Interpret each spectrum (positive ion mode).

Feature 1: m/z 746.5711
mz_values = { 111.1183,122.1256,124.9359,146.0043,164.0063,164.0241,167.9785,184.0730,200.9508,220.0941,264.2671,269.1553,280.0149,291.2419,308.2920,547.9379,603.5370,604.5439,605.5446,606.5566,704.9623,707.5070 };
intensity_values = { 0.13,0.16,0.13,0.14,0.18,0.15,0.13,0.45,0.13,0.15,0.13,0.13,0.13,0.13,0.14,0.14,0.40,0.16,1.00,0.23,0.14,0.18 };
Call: Tentative composition C41H81NO8P+. Retention time: 7.5 min.
Peak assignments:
- m/z 184.0730 C5H15NO4P+
- m/z 264.2671 C18H34N+
- m/z 269.1553 C18H21O2+
- m/z 603.5370 C39H71O4+
- m/z 604.5439 C35H75NO4P+
- m/z 606.5566 C35H77NO4P+

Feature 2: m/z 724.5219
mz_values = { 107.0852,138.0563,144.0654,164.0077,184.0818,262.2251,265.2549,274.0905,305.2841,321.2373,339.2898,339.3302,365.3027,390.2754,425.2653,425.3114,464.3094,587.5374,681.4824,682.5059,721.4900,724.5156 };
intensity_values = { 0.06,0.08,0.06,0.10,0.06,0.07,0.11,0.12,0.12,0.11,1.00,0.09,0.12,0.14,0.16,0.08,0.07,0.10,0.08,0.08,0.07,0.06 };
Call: A weak lead: PE 36:3, C41H76NO8P, [M+H-H2O]+. This scan alone may not settle the call. Retention time: 7.9 min.
Peak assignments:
- m/z 107.0852 C8H11+
- m/z 144.0654 C6H10NO3+
- m/z 305.2841 C21H37O+
- m/z 339.2898 C21H39O3+
- m/z 365.3027 C23H41O3+
- m/z 390.2754 C20H41NO4P+
- m/z 425.2653 C20H42O7P+
- m/z 587.5374 C39H71O3+
- m/z 681.4824 C39H70O7P+

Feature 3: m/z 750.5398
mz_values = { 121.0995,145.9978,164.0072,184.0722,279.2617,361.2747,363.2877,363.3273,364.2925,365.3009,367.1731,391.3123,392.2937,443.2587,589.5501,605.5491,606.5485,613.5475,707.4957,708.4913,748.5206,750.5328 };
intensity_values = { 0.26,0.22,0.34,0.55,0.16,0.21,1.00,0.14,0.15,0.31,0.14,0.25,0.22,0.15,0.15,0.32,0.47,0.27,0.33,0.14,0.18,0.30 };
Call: Tentative composition C41H78NNaO7P+. Retention time: 10.1 min.
Peak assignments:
- m/z 145.9978 C2H6NNaO3P+
- m/z 164.0072 C6H5NaO4+•
- m/z 361.2747 C23H37O3+
- m/z 363.3273 C24H43O2+
- m/z 365.3009 C21H42NaO3+
- m/z 707.4957 C39H73NaO7P+
- m/z 708.4913 C38H72NNaO7P+
- m/z 750.5328 C41H78NNaO7P+ precursor

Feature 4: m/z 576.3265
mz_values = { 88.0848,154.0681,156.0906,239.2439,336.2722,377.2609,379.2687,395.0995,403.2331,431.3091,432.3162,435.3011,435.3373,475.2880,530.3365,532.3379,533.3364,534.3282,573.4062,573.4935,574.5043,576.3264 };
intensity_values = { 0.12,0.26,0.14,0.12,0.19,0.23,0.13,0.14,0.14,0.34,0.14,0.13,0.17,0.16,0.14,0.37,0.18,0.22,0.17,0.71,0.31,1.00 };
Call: Precursor loses CO2 to 532.3379. Retention time: 10.3 min.

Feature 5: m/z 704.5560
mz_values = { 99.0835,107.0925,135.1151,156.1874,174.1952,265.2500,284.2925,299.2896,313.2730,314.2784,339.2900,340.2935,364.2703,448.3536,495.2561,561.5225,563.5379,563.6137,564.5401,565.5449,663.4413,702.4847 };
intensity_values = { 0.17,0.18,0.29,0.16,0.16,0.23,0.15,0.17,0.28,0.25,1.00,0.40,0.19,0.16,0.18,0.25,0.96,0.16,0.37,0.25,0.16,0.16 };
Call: Tentative composition C39H79NO7P+. Retention time: 10.5 min.

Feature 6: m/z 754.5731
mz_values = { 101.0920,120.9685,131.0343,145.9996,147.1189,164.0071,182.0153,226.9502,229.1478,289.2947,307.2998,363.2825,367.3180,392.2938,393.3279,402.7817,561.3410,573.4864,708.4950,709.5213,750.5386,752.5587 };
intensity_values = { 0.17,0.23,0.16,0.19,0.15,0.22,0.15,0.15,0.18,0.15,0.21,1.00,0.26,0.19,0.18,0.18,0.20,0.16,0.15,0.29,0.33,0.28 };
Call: Tentative composition C43H81NO7P+. Retention time: 11.1 min.

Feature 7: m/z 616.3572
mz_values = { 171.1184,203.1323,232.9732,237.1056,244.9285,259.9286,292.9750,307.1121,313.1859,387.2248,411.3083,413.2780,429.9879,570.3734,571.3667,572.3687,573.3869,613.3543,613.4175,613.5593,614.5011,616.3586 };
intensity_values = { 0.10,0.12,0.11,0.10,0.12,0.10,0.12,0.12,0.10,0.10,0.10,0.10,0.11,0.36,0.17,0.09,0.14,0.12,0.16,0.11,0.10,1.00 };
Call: Precursor loses CO2 to 572.3687, C8H13NO5 to 413.2780. Retention time: 11.1 min.

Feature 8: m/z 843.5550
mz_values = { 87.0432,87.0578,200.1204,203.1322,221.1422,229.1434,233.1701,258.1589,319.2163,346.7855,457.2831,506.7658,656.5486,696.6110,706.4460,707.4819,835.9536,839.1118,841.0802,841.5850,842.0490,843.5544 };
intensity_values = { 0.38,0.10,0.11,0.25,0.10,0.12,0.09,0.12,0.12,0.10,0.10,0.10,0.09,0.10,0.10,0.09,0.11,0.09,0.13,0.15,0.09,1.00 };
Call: By mass alone: 87.0432 C4H7O2+. Retention time: 11.1 min.

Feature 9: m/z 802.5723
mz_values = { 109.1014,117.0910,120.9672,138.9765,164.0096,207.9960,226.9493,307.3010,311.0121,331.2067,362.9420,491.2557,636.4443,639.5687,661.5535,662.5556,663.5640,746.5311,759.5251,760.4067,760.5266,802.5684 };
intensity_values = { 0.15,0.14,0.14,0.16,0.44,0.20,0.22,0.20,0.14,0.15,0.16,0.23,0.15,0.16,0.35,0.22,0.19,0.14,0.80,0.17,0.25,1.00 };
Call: Precursor loses C2H8NO4P to 661.5535. By mass alone: 109.1014 C8H13+. Retention time: 13.2 min.

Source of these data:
Organism or sample type: Mus musculus
Instrument: maXis
Preparation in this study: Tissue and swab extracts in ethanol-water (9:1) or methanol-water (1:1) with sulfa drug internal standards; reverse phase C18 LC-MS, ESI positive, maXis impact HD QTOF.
Genotype: specific pathogen free
Method: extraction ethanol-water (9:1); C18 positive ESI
Health: healthy
Sex: female
Extract: ethanol-water (9:1)
Data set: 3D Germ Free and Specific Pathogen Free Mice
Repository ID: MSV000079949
